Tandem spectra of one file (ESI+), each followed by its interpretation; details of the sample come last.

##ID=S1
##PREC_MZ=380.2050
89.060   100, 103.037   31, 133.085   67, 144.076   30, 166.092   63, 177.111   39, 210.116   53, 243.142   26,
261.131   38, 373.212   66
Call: Fragments with one fitting formula: 144.076 C5H10N3O2+, 89.060 C4H9O2+. Commonly read as 89.060 (polyethylene glycol unit), though other structures fit. RT = 3.2 min

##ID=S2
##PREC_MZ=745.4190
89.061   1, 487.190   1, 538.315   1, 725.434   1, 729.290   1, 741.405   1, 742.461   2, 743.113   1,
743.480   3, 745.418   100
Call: Tentative composition C32H66NaO17+. This scan alone may not settle the call. RT = 3.2 min

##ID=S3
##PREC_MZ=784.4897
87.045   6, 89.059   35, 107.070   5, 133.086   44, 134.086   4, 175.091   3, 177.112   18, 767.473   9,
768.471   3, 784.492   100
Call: [M+NH4]+ of C34H70O18, probably HO-PEG17-OH, OCCOCCOCCOCCOCCOCCOCCOCCOCCOCCOCCOCCOCCOCCOCCOCCOCCO. Class: Organooxygen compounds. (p = 0.83). RT = 3.2 min.
Chance of each structure for C34H70O18 [M+NH4]+: HO-PEG17-OH, OCCOCCOCCOCCOCCOCCOCCOCCOCCOCCOCCOCCOCCOCCOCCOCCOCCO 83%; something else 17%
Assigned peaks: 89.059: C4H9O2+; 107.070: C4H11O3+; 784.492: precursor

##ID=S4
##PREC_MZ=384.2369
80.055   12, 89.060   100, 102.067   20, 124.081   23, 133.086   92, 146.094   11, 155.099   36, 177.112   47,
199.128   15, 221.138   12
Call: Tentative formulas, best first: C20H34NO6+, score 0.43. Fragments with one fitting formula: 89.060 C4H9O2+. Commonly read as 89.060 (polyethylene glycol unit), though other structures fit. RT = 3.2 min

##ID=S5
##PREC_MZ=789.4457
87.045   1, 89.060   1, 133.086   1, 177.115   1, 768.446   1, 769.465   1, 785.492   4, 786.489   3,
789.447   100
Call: The ion is C34H70NaO18+. Another ion of the same compound would help confirm this. RT = 3.2 min

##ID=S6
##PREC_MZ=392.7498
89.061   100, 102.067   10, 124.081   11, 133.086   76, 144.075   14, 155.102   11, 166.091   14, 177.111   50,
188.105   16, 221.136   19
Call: No annotation. RT = 3.2 min

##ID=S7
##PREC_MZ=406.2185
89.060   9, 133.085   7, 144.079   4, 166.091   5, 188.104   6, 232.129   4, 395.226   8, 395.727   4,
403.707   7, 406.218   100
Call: Tentative composition C20H33NNaO6+. Another ion of the same compound would help confirm this. RT = 3.2 min

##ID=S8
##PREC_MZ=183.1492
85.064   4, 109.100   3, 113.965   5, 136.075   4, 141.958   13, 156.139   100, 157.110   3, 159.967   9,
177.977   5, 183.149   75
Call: C10H19N2O+; most likely C10H18N2O as [M+H]+. No structure assigned. This scan alone may not settle the call. (p = 0.90). RT = 3.2 min.
Assigned peaks: 156.139: C9H18NO+ loss of HCN; 183.149: precursor

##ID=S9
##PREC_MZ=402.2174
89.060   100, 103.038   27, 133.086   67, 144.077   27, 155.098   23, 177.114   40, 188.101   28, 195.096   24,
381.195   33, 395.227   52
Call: Fragments with one fitting formula: 103.038 C4H7O3+, 89.060 C4H9O2+. Commonly read as 89.060 (polyethylene glycol unit), though other structures fit. RT = 3.2 min

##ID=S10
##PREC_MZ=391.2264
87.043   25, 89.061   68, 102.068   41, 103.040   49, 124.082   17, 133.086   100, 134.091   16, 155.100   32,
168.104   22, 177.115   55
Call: Probably not a sample metabolite as such: magnesium adduct ion, MgC14H36N2O7Na+. (p = 0.58). RT = 3.2 min

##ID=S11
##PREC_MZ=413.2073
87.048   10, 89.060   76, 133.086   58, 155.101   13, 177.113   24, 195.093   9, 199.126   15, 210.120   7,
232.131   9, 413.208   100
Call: Fragments with one fitting formula: 89.060 C4H9O2+. Commonly read as 89.060 (polyethylene glycol unit), though other structures fit. RT = 3.2 min

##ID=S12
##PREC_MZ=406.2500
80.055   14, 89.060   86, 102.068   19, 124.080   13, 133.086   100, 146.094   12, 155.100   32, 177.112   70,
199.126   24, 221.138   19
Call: Fragments with one fitting formula: 89.060 C4H9O2+. Commonly read as 89.060 (polyethylene glycol unit), though other structures fit. RT = 3.3 min

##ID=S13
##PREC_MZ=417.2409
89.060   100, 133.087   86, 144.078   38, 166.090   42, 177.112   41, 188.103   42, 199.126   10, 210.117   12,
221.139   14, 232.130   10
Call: Fragments with one fitting formula: 89.060 C4H9O2+. Commonly read as 89.060 (polyethylene glycol unit), though other structures fit. RT = 3.3 min

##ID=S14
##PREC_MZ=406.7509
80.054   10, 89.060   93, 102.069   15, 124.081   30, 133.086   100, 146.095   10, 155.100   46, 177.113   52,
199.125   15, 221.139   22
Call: Fragments with one fitting formula: 89.060 C4H9O2+. Commonly read as 89.060 (polyethylene glycol unit), though other structures fit. RT = 3.3 min

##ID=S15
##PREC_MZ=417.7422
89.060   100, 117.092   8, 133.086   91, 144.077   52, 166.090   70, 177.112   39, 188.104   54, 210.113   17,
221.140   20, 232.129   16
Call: Fragments with one fitting formula: 89.060 C4H9O2+. Commonly read as 89.060 (polyethylene glycol unit), though other structures fit. RT = 3.3 min

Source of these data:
Species: Homo sapiens
Mass spectrometer: maXis impact HD
Run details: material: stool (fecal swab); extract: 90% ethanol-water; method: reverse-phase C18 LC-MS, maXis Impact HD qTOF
Title: American Gut Phase 1 - Metabolomics
Keywords: human, stool, fecal, metabolome
